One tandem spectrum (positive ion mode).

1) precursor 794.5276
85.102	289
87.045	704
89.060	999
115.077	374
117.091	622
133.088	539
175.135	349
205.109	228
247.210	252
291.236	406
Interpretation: Likely formula C40H72O14 ([M+NH4]+, ion C40H76NO14+). This scan alone may not settle the call. RT 333 s.
Annotated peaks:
117.091 = C6H13O2+
89.060 = C4H9O2+
87.045 = C4H7O2+
85.102 = C6H13+
Chance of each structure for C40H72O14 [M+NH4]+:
CCCCCCCCCc1ccc(OCCOCCOCCOCCOCCOCCOCCOCCOCCOCCOCCOCCC(=O)O)cc1 40%
CCCCCCCCCc1ccc(OCCOCCOCCOCCOCCOCCOCCOCCOCCOCCOCCOCC(=O)OC)cc1 7%
CCCCCCCCc1ccc(OCCOCCOCCOCCOCCOCCOCCOCCOCCOCCOCCOCCC(=O)OC)cc1 5%
something else 48%

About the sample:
Listed for the study as a whole: Homo sapiens, environmental samples
Instrument: Orbitrap (Q-Exactive)
Study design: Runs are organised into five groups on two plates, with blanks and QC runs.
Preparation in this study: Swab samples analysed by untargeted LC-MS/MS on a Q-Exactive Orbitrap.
Material: swab
